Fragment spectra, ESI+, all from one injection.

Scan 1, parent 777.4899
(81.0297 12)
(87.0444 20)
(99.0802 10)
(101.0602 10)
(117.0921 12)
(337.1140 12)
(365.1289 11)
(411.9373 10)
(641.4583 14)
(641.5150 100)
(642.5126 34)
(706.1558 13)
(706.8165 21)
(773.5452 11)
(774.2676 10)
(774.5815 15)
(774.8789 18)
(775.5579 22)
By mass alone: 101.0602 C5H9O2+, 87.0444 C4H7O2+. Retention time: 10.6 min.

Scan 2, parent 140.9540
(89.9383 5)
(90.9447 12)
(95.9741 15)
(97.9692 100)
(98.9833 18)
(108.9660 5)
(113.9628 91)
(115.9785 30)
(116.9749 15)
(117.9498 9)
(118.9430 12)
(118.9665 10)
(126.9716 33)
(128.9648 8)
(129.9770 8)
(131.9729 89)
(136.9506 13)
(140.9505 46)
Reads as inorganic or metal-containing ion. Retention time: 11.2 min.

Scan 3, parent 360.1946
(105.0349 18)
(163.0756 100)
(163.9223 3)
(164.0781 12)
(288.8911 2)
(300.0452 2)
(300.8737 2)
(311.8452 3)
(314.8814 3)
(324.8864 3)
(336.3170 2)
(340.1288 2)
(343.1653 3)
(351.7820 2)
Tentative formulas, best first: C16H30N3O4S+, score 0.10. Retention time: 11.7 min.

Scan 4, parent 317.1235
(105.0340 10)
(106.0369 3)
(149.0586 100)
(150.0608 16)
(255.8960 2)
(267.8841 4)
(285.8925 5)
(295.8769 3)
Best ion formula, uncertain: C14H21O8+. The call may need more than this one scan. Retention time: 11.8 min.
Peak assignments: 149.0586 C9H9O2+; 105.0340 C7H5O+

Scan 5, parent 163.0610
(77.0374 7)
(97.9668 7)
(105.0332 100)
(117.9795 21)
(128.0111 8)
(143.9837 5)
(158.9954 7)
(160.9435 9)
Best ion formula, uncertain: C7H7N4O+. This scan alone may not settle the call. Retention time: 12.5 min.

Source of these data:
Organism: Homo sapiens
MS platform: maXis
Study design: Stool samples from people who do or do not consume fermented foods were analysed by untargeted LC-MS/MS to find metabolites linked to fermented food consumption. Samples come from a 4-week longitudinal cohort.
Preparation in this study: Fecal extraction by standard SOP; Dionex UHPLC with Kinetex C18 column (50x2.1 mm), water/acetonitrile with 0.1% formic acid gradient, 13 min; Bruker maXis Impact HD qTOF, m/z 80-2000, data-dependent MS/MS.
Material: feces
Project: Danone fermentation study
MassIVE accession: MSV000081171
